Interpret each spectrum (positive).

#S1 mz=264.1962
(58.0654 100) <C3H8N+>,
(169.9336 3),
(178.2271 4),
(222.8989 3),
(236.8779 3),
(241.9174 3),
(247.0130 3),
(253.8815 4),
(256.9036 4),
(264.1963 15) <precursor>
Result: Ion C16H26NO2+, likely [M+H]+ of C16H25NO2; structure open. (p = 0.72). Collision energy 20.
Ranked candidates for C16H25NO2 [M+H]+: Tramadol, COc1cccc(C2(O)CCCCC2CN(C)C)c1 (0.23) | Desvenlafaxine, CN(C)CC(c1ccc(O)cc1)C1(O)CCCCC1 (0.07) | CC1CCCC(CN(C)C)C1(O)c1cccc(O)c1 (0.04) | other (0.66)

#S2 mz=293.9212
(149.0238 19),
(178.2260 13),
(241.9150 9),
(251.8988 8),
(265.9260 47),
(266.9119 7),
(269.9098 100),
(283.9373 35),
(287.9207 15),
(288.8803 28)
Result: Likely inorganic or metal-containing ion. (p = 0.80). Collision energy 15.

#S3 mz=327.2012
(57.0698 8) <C4H9+>,
(84.9597 10),
(87.0440 7) <C4H7O2+>,
(89.0597 100) <C4H9O2+ (*CCOCCO)>,
(98.9841 34),
(133.0857 16) <C6H13O3+ (*CCOCCOCCO)>,
(217.0880 6),
(224.8970 7),
(233.0357 6),
(280.9061 6)
Result: C14H30O8, seen as [M+H]+; assigned to heptaethylene glycol, OCCOCCOCCOCCOCCOCCOCCO. Likely class: Organooxygen compounds. This scan alone may not settle the call. (p = 0.93). Collision energy 40.
Ranked candidates for C14H30O8 [M+H]+: heptaethylene glycol, OCCOCCOCCOCCOCCOCCOCCO (0.93) | other (0.07)

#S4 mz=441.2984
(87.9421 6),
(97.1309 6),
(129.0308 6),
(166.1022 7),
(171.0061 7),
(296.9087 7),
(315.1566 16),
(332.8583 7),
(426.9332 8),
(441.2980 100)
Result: Tentatively Diisononyl phthalate, CC(C)CCCCCCOC(=O)c1ccccc1C(=O)OCCCCCCC(C)C or a related isomer (C26H42O4, [M+Na]+). Collision energy 30.

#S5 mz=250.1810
(58.0653 100) <C3H8N+ (loss of C12H16O2)>,
(84.9598 8),
(185.9277 9),
(194.1262 5),
(203.9386 6),
(208.9445 6),
(208.9552 8),
(211.8819 8),
(224.9019 5),
(226.9270 11)
Result: Ion C15H24NO2+, likely [M+H]+ of C15H23NO2; structure open. This scan alone may not settle the call. (p = 0.72). Collision energy 25.
Ranked candidates for C15H23NO2 [M+H]+: N,O-Desmethyltramadol, CN(C)CC1CCCCC1(O)c1cccc(O)c1 (0.34) | other (0.66)

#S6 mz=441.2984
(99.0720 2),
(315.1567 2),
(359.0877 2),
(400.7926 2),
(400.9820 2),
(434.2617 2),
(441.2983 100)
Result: Best ion formula, uncertain: C26H42NaO4+. Collision energy 20.

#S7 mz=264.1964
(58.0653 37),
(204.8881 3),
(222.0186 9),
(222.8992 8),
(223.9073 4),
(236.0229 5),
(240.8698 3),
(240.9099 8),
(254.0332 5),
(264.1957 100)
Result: Ion C16H26NO2+, likely [M+H]+ of C16H25NO2; structure open. Collision energy 10.

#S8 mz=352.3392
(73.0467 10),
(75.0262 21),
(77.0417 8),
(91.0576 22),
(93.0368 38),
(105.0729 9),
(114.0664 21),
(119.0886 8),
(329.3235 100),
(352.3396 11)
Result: Small ions: 114.0664 C4H8N3O+. No formula scored well. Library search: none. Collision energy 20.

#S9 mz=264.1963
(58.0654 100) <C3H8N+>,
(84.9599 7),
(121.0646 3),
(169.9331 4),
(178.2262 7),
(194.9243 3),
(204.8887 3),
(221.9726 3),
(222.9003 5),
(240.9104 5)
Result: Ion C16H26NO2+, likely [M+H]+ of C16H25NO2; structure open. This scan alone may not settle the call. (p = 0.87). Collision energy 25.
Ranked candidates for C16H25NO2 [M+H]+: Tramadol, COc1cccc(C2(O)CCCCC2CN(C)C)c1 (0.39) | Desvenlafaxine, CN(C)CC(c1ccc(O)cc1)C1(O)CCCCC1 (0.10) | CC1CCCC(CN(C)C)C1(O)c1cccc(O)c1 (0.04) | CC1CCC(CN(C)C)C(O)(c2cccc(O)c2)C1 (0.03) | other (0.44)

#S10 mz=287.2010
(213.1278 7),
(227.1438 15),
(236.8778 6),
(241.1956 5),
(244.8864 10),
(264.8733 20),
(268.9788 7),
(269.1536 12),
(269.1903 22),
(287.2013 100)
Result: Ion formula C19H27O2+; adduct and structure open. Collision energy 20.

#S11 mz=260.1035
(80.0496 13) <C5H6N+ (loss of C8H8N2O3)>,
(84.9598 12),
(95.0607 36) <C5H7N2+ (loss of C8H7NO3)>,
(96.0686 67),
(108.0446 14) <C6H6NO+ (loss of C7H8N2O2)>,
(109.0763 100) <C6H9N2+ (loss of C7H5NO3)>,
(121.0764 27) <C7H9N2+ (loss of C6H5NO3)>,
(147.0919 18) <C9H11N2+ (loss of C4H3NO3)>,
(188.1186 37) <C11H14N3+ (loss of C2O3)>,
(216.1138 26) <C12H14N3O+ (loss of CO2)>
Result: Ion C13H14N3O3+, likely [M+H]+ of C13H13N3O3; structure open. (p = 0.85). Collision energy 40.

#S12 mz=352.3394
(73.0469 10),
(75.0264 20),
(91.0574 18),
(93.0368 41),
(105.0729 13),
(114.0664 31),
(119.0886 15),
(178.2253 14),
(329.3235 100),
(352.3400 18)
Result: Small ions: 114.0664 C4H8N3O+. No formula scored well. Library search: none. Collision energy 20.

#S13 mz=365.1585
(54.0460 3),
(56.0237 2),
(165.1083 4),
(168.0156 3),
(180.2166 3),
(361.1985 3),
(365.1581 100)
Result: Best ion formula, uncertain: C14H30KO8+. Another ion of the same compound would help confirm this. Collision energy 20.

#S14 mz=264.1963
(58.0653 100) <C3H8N+>,
(84.9598 9),
(169.9331 10),
(178.2246 7),
(222.9001 13),
(238.8925 7),
(240.9102 12),
(241.9176 11),
(253.8808 8),
(264.1960 12) <precursor>
Result: Ion C16H26NO2+, likely [M+H]+ of C16H25NO2; structure open. (p = 0.88). Collision energy 20.
Ranked candidates for C16H25NO2 [M+H]+: Tramadol, COc1cccc(C2(O)CCCCC2CN(C)C)c1 (0.41) | Desvenlafaxine, CN(C)CC(c1ccc(O)cc1)C1(O)CCCCC1 (0.11) | CC1CCCC(CN(C)C)C1(O)c1cccc(O)c1 (0.05) | CC1CCC(CN(C)C)C(O)(c2cccc(O)c2)C1 (0.04) | other (0.39)

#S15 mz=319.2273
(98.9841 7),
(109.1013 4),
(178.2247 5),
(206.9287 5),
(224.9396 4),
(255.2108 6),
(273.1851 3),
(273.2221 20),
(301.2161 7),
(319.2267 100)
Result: Ion C20H31O3+, likely [M+H]+ of C20H30O3; structure open. Collision energy 20.

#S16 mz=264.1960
(58.0653 100) <C3H8N+>,
(84.9597 6),
(169.9330 9),
(178.2257 9),
(204.8883 4),
(208.8829 4),
(221.9726 5),
(222.0188 7),
(222.8994 9),
(240.9097 5)
Result: Ion C16H26NO2+, likely [M+H]+ of C16H25NO2; structure open. This scan alone may not settle the call. (p = 0.87). Collision energy 25.
Ranked candidates for C16H25NO2 [M+H]+: Tramadol, COc1cccc(C2(O)CCCCC2CN(C)C)c1 (0.39) | Desvenlafaxine, CN(C)CC(c1ccc(O)cc1)C1(O)CCCCC1 (0.10) | CC1CCCC(CN(C)C)C1(O)c1cccc(O)c1 (0.04) | CC1CCC(CN(C)C)C(O)(c2cccc(O)c2)C1 (0.03) | other (0.44)

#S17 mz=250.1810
(58.0654 100) <C3H8N+ (loss of C12H16O2)>,
(81.0702 5) <C6H9+ (loss of C9H15NO2)>,
(84.9598 6),
(194.1265 7),
(208.9440 4),
(211.8818 5),
(226.9270 6),
(227.9258 5),
(229.8926 4),
(232.0762 10)
Result: [M+H]+ of C15H23NO2; best candidate, uncertain: N,O-Desmethyltramadol, CN(C)CC1CCCCC1(O)c1cccc(O)c1. This scan alone may not settle the call. (p = 0.67). Collision energy 25.
Ranked candidates for C15H23NO2 [M+H]+: N,O-Desmethyltramadol, CN(C)CC1CCCCC1(O)c1cccc(O)c1 (0.67) | other (0.33)

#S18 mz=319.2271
(98.9840 5),
(109.1012 3) <C8H13+>,
(206.9288 3),
(255.2110 4) <C19H27+ (loss of CH2O2 + H2O)>,
(273.2218 22) <C19H29O+ (loss of CH2O2)>,
(295.8910 3),
(301.1794 3),
(301.2157 7) <C20H29O2+ (loss of H2O)>,
(308.9008 5),
(319.2267 100) <precursor>
Result: Ion C20H31O3+, likely [M+H]+ of C20H30O3; structure open. Likely class: Prenol lipids. (p = 0.80). Collision energy 20.
Ranked candidates for C20H30O3 [M+H]+: Isosteviol, CC12CCC3C(CCC4C(C)(C(=O)O)CCCC34C)(CC1=O)C2 (0.39) | Steviol, C=C1CC23CCC4C(C)(C(=O)O)CCCC4(C)C2CCC1(O)C3 (0.05) | other (0.56)

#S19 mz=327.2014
(89.0598 100) <C4H9O2+ (*CCOCCO)>,
(98.9842 16),
(133.0859 27) <C6H13O3+ (*CCOCCOCCO)>,
(137.8956 3),
(224.9870 4),
(233.0354 3),
(242.9065 3),
(242.9977 4),
(289.3596 4),
(324.8313 3)
Result: C14H30O8, seen as [M+H]+; assigned to heptaethylene glycol, OCCOCCOCCOCCOCCOCCOCCO. Likely class: Organooxygen compounds. This scan alone may not settle the call. (p = 0.93). Collision energy 30.
Ranked candidates for C14H30O8 [M+H]+: heptaethylene glycol, OCCOCCOCCOCCOCCOCCOCCO (0.93) | other (0.07)

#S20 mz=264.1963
(58.0654 100) <C3H8N+>,
(84.9600 6),
(203.9623 8),
(220.9471 8),
(221.9732 11),
(222.9005 11),
(236.0229 8),
(240.9104 15),
(240.9311 7),
(264.1965 17) <precursor>
Result: Ion C16H26NO2+, likely [M+H]+ of C16H25NO2; structure open. (p = 0.89). Collision energy 20.
Ranked candidates for C16H25NO2 [M+H]+: Tramadol, COc1cccc(C2(O)CCCCC2CN(C)C)c1 (0.42) | Desvenlafaxine, CN(C)CC(c1ccc(O)cc1)C1(O)CCCCC1 (0.11) | CC1CCCC(CN(C)C)C1(O)c1cccc(O)c1 (0.05) | CC1CCC(CN(C)C)C(O)(c2cccc(O)c2)C1 (0.04) | other (0.38)

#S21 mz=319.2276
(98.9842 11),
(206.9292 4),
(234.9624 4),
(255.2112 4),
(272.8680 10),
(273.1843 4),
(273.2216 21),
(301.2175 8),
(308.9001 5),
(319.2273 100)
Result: Ion C20H31O3+, likely [M+H]+ of C20H30O3; structure open. Collision energy 20.

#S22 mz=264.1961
(58.0653 100) <C3H8N+>,
(84.9599 7),
(178.2243 2)
Result: Tentatively Tramadol, COc1cccc(C2(O)CCCCC2CN(C)C)c1 or a related isomer (C16H25NO2, [M+H]+). (p = 0.61). Collision energy 40.
Ranked candidates for C16H25NO2 [M+H]+: Tramadol, COc1cccc(C2(O)CCCCC2CN(C)C)c1 (0.33) | Desvenlafaxine, CN(C)CC(c1ccc(O)cc1)C1(O)CCCCC1 (0.12) | CC1CCCC(CN(C)C)C1(O)c1cccc(O)c1 (0.04) | other (0.51)

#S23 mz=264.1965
(58.0654 100) <C3H8N+>,
(158.9965 4),
(203.9626 6),
(204.8897 4),
(221.9732 5),
(222.8998 6),
(240.9104 5),
(240.9318 4),
(254.0339 4),
(264.1952 13) <precursor>
Result: Ion C16H26NO2+, likely [M+H]+ of C16H25NO2; structure open. This scan alone may not settle the call. (p = 0.87). Collision energy 20.
Ranked candidates for C16H25NO2 [M+H]+: Tramadol, COc1cccc(C2(O)CCCCC2CN(C)C)c1 (0.39) | Desvenlafaxine, CN(C)CC(c1ccc(O)cc1)C1(O)CCCCC1 (0.10) | CC1CCCC(CN(C)C)C1(O)c1cccc(O)c1 (0.04) | CC1CCC(CN(C)C)C(O)(c2cccc(O)c2)C1 (0.03) | other (0.44)

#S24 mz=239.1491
(70.0651 9),
(84.9599 26),
(89.0599 100) <C4H9O2+ (loss of C6H14O4)>,
(102.9701 11),
(105.0700 5) <C8H9+ (loss of C2H14O6)>,
(120.9806 8),
(190.9349 13),
(200.9184 6),
(208.9448 17),
(218.9292 22)
Result: Tentatively pentaethylene glycol, OCCOCCOCCOCCOCCO or a related isomer (C10H22O6, [M+H]+). (p = 0.64). Collision energy 40.
Ranked candidates for C10H22O6 [M+H]+: pentaethylene glycol, OCCOCCOCCOCCOCCO (0.43) | other (0.57)

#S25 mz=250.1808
(58.0654 100) <C3H8N+ (loss of C12H16O2)>,
(84.9599 8),
(185.9286 3),
(194.1264 5),
(198.9323 3),
(208.9554 3),
(224.9282 5),
(226.9279 10),
(227.9258 3),
(232.0758 5)
Result: Ion C15H24NO2+, likely [M+H]+ of C15H23NO2; structure open. This scan alone may not settle the call. (p = 0.72). Collision energy 30.
Ranked candidates for C15H23NO2 [M+H]+: N,O-Desmethyltramadol, CN(C)CC1CCCCC1(O)c1cccc(O)c1 (0.34) | other (0.66)

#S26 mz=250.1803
(55.9343 18),
(56.9650 23),
(58.0653 100) <C3H8N+ (loss of C12H16O2)>,
(84.9596 11),
(90.9476 14),
(91.0541 9) <C7H7+ (loss of C8H17NO2)>,
(95.0490 8) <C6H7O+ (loss of C9H17NO)>,
(116.9660 13),
(168.9249 9),
(186.9353 12)
Result: Ion C15H24NO2+, likely [M+H]+ of C15H23NO2; structure open. (p = 0.76). Collision energy 80.
Ranked candidates for C15H23NO2 [M+H]+: N,O-Desmethyltramadol, CN(C)CC1CCCCC1(O)c1cccc(O)c1 (0.38) | other (0.62)

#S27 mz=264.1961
(55.9345 3),
(56.9648 5),
(58.0653 100) <C3H8N+>,
(84.9598 16),
(103.9555 3),
(117.9709 3),
(121.0645 3),
(166.9101 3),
(169.9329 3),
(192.0331 4)
Result: Ion C16H26NO2+, likely [M+H]+ of C16H25NO2; structure open. This scan alone may not settle the call. (p = 0.87). Collision energy 40.
Ranked candidates for C16H25NO2 [M+H]+: Tramadol, COc1cccc(C2(O)CCCCC2CN(C)C)c1 (0.39) | Desvenlafaxine, CN(C)CC(c1ccc(O)cc1)C1(O)CCCCC1 (0.10) | CC1CCCC(CN(C)C)C1(O)c1cccc(O)c1 (0.04) | CC1CCC(CN(C)C)C(O)(c2cccc(O)c2)C1 (0.03) | other (0.44)

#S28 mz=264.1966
(56.9041 5),
(58.0654 100) <C3H8N+>,
(84.9598 15),
(144.9809 6),
(210.0440 7),
(221.9723 7),
(238.8928 7),
(240.8788 5),
(240.9105 7),
(264.1967 19) <precursor>
Result: Ion C16H26NO2+, likely [M+H]+ of C16H25NO2; structure open. This scan alone may not settle the call. (p = 0.87). Collision energy 25.
Ranked candidates for C16H25NO2 [M+H]+: Tramadol, COc1cccc(C2(O)CCCCC2CN(C)C)c1 (0.39) | Desvenlafaxine, CN(C)CC(c1ccc(O)cc1)C1(O)CCCCC1 (0.10) | CC1CCCC(CN(C)C)C1(O)c1cccc(O)c1 (0.04) | CC1CCC(CN(C)C)C(O)(c2cccc(O)c2)C1 (0.03) | other (0.44)

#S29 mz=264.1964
(58.0654 100) <C3H8N+>,
(84.9598 5),
(98.9754 4),
(170.9969 4),
(203.9621 4),
(208.8831 5),
(210.0445 4),
(221.9731 6),
(236.0233 4),
(264.1963 21) <precursor>
Result: Ion C16H26NO2+, likely [M+H]+ of C16H25NO2; structure open. This scan alone may not settle the call. (p = 0.87). Collision energy 25.
Ranked candidates for C16H25NO2 [M+H]+: Tramadol, COc1cccc(C2(O)CCCCC2CN(C)C)c1 (0.39) | Desvenlafaxine, CN(C)CC(c1ccc(O)cc1)C1(O)CCCCC1 (0.10) | CC1CCCC(CN(C)C)C1(O)c1cccc(O)c1 (0.04) | CC1CCC(CN(C)C)C(O)(c2cccc(O)c2)C1 (0.03) | other (0.44)

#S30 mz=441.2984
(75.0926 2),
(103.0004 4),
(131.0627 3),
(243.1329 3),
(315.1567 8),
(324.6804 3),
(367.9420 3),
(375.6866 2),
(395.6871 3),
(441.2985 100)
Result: Best ion formula, uncertain: C26H42NaO4+. Collision energy 25.

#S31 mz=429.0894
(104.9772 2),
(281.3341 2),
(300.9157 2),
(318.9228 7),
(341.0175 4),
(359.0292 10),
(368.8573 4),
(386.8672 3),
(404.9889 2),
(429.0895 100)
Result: Likely inorganic or metal-containing ion. (p = 0.65). Collision energy 10.

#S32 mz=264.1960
(58.0653 100) <C3H8N+>,
(84.9600 10),
(114.0656 3),
(169.9323 5),
(192.0077 5),
(194.9040 3),
(203.9621 3),
(208.8832 4),
(210.0435 4),
(222.8993 5)
Result: Ion C16H26NO2+, likely [M+H]+ of C16H25NO2; structure open. This scan alone may not settle the call. (p = 0.87). Collision energy 30.
Ranked candidates for C16H25NO2 [M+H]+: Tramadol, COc1cccc(C2(O)CCCCC2CN(C)C)c1 (0.39) | Desvenlafaxine, CN(C)CC(c1ccc(O)cc1)C1(O)CCCCC1 (0.10) | CC1CCCC(CN(C)C)C1(O)c1cccc(O)c1 (0.04) | CC1CCC(CN(C)C)C(O)(c2cccc(O)c2)C1 (0.03) | other (0.44)

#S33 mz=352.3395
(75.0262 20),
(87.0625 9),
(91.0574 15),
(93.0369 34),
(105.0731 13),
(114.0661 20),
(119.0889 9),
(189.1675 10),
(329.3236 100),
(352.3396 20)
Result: Small ions: 114.0661 C4H8N3O+. No formula scored well. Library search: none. Collision energy 20.

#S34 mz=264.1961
(58.0653 100) <C3H8N+>,
(84.9598 14),
(102.9700 5),
(103.9553 3),
(114.0660 3),
(116.9859 4),
(117.9589 3),
(121.0646 3),
(210.0435 4),
(221.9724 3)
Result: Ion C16H26NO2+, likely [M+H]+ of C16H25NO2; structure open. This scan alone may not settle the call. (p = 0.87). Collision energy 40.
Ranked candidates for C16H25NO2 [M+H]+: Tramadol, COc1cccc(C2(O)CCCCC2CN(C)C)c1 (0.39) | Desvenlafaxine, CN(C)CC(c1ccc(O)cc1)C1(O)CCCCC1 (0.10) | CC1CCCC(CN(C)C)C1(O)c1cccc(O)c1 (0.04) | CC1CCC(CN(C)C)C(O)(c2cccc(O)c2)C1 (0.03) | other (0.44)

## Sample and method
Source given for the study: Homo sapiens
Study: Recurrent unidentified spectra of human urine (consensus spectra)
